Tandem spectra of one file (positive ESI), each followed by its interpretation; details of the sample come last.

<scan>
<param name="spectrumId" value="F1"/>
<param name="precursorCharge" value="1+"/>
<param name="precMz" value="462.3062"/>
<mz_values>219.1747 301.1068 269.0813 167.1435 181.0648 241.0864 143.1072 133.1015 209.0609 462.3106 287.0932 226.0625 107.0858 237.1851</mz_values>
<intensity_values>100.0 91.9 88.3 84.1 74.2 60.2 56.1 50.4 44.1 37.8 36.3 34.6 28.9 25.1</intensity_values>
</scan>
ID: Ion formula probably C23H44NO8+. This spectrum alone may not be enough to confirm it. Confidence 0.63. Eluted at 12.2 min.

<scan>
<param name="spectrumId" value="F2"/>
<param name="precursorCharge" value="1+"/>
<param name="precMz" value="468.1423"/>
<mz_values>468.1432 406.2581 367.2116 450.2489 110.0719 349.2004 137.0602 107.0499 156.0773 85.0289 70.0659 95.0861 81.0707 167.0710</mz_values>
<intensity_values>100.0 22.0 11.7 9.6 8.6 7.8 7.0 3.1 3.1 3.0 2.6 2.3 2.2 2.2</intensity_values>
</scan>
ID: Ion formula probably C23H27KNO7+. Another ion of the same compound would help confirm this. Eluted at 12.2 min.

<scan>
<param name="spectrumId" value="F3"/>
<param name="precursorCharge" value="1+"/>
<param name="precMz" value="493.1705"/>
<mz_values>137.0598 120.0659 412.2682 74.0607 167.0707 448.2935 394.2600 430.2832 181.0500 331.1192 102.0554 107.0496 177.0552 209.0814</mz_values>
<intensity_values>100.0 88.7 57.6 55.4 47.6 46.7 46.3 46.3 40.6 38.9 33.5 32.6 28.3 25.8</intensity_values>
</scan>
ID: Losses from the precursor: C6H10O5 to 331.1192. Ion formula probably C24H29O11+. A better scan would help confirm this. Confidence 0.77. Eluted at 12.2 min.

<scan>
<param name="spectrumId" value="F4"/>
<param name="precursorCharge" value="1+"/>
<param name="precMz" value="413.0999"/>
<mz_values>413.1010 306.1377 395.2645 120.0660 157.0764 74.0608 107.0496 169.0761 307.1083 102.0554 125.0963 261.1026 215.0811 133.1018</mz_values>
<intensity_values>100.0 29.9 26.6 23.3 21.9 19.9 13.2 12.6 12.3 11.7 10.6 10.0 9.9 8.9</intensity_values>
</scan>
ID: Ion formula C20H22KO7+; adduct and structure open. Another ion of the same compound would help confirm this. Eluted at 12.2 min.

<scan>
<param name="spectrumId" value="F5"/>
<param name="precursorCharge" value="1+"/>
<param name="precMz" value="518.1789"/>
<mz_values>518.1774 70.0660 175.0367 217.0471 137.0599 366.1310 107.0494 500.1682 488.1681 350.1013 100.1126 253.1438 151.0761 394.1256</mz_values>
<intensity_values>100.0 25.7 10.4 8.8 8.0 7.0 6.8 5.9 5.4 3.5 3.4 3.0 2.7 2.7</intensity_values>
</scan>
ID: Low-mass fragments fit 151.0761 C9H11O2+, 107.0494 C7H7O+, 100.1126 C6H14N+. No confident formula. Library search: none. Eluted at 12.2 min.

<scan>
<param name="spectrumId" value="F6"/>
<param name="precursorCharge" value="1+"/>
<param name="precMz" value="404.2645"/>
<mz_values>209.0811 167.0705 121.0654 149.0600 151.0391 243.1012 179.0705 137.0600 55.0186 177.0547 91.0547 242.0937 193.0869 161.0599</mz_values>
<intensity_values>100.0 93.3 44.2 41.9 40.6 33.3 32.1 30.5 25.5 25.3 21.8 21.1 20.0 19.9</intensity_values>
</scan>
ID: Ion formula probably C20H38NO7+. Confidence 0.65. Eluted at 12.2 min.

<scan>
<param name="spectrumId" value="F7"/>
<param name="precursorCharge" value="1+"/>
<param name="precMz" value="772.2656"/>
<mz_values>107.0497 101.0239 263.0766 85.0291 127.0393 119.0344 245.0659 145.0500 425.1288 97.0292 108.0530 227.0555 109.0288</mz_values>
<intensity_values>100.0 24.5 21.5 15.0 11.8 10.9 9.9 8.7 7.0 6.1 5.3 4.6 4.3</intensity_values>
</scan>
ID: Likely formula C34H42O19 ([M+NH4]+, ion C34H46NO19+). Confidence 0.87. Eluted at 12.3 min.

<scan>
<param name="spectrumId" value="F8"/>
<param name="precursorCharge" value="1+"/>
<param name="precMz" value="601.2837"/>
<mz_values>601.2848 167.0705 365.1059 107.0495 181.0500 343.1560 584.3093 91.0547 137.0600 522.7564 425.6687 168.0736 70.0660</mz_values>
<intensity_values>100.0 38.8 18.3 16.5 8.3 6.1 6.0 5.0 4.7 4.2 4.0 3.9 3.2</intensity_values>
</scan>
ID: Likely formula C27H46O13 ([M+Na]+, ion C27H46NaO13+). A better scan would help confirm this. Confidence 0.91. Eluted at 12.3 min.

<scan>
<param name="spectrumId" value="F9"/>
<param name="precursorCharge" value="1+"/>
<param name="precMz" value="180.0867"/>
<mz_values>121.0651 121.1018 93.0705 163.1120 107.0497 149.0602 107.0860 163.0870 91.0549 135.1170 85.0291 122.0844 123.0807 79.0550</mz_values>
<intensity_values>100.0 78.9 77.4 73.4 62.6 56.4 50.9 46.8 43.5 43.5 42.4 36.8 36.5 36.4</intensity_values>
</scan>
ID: Ion formula C6H14NO5+; adduct and structure open. Another ion of the same compound would help confirm this. Much of the strong signal is not assigned to this ion. Eluted at 12.3 min.

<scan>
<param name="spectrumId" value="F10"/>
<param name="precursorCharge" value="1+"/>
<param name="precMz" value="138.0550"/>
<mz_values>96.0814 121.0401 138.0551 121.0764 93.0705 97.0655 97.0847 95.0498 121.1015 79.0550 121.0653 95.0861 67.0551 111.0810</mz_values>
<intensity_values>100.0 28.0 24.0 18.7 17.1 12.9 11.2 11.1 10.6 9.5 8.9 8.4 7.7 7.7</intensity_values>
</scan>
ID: Losses from the precursor: HNCO to 95.0498. Ion formula probably C7H8NO2+. A better scan would help confirm this. Much of the strong signal is not assigned to this ion. Eluted at 12.3 min.

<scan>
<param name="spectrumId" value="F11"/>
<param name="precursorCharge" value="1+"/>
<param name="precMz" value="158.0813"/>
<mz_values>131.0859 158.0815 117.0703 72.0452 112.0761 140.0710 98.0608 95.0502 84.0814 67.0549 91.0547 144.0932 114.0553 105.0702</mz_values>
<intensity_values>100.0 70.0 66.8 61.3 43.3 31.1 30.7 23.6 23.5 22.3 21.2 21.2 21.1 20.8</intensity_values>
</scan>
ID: Losses from the precursor: H2O to 140.0710, CH2O2 to 112.0761, C2H4O2 to 98.0608, C2H2O3 to 84.0814. Likely formula C7H11NO3 ([M+H]+, ion C7H12NO3+). Confidence 0.74. Eluted at 12.3 min.

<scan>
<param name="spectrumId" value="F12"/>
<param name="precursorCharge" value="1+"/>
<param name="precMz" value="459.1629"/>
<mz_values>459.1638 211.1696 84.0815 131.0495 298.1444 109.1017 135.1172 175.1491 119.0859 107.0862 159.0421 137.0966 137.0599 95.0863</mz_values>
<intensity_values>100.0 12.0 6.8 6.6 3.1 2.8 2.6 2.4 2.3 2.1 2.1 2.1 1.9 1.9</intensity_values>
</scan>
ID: Low-mass fragments fit 137.0966 C9H13O+, 135.1172 C10H15+, 119.0859 C9H11+, 109.1017 C8H13+, 107.0862 C8H11+, 95.0863 C7H11+, 84.0815 C5H10N+. Commonly read as 84.0815 (lysine or pipecolate immonium), though other structures fit. No confident formula. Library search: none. Eluted at 12.3 min.

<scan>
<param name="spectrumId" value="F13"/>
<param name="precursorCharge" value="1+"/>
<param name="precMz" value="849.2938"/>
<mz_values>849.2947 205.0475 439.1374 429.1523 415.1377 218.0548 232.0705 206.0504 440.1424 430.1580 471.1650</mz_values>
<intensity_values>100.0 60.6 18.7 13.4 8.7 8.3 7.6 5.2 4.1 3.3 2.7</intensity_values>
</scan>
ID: Fragments: 439.1374 C22H24NaO8+, 415.1377 C20H24NaO8+, 205.0475 C9H10NaO4+. Likely formula C42H50O17 ([M+Na]+, ion C42H50NaO17+). Confidence 0.72. Eluted at 12.3 min.

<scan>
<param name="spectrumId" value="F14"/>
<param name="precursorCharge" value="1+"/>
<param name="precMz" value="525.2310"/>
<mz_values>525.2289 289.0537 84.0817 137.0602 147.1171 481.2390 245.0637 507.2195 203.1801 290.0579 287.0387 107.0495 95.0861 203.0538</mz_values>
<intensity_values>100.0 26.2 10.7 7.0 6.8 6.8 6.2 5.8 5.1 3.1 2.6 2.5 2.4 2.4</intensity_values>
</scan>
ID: Low-mass fragments fit 147.1171 C11H15+, 137.0602 C8H9O2+, 107.0495 C7H7O+, 95.0861 C7H11+. No confident formula. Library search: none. Eluted at 12.3 min.

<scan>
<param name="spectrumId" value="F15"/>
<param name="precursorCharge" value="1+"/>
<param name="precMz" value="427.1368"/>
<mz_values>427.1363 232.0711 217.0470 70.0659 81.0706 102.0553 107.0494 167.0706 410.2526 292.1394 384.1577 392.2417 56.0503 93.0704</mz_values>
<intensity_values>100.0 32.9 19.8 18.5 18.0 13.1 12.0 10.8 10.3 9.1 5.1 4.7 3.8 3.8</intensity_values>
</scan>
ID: Low-mass fragments fit 107.0494 C7H7O+, 102.0553 C4H8NO2+, 93.0704 C7H9+, 81.0706 C6H9+. No confident formula. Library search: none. Eluted at 12.3 min.

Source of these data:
Sample origin: Cyrtopodium glutiniferum
Acquired on: Q Exactive Plus
Preparation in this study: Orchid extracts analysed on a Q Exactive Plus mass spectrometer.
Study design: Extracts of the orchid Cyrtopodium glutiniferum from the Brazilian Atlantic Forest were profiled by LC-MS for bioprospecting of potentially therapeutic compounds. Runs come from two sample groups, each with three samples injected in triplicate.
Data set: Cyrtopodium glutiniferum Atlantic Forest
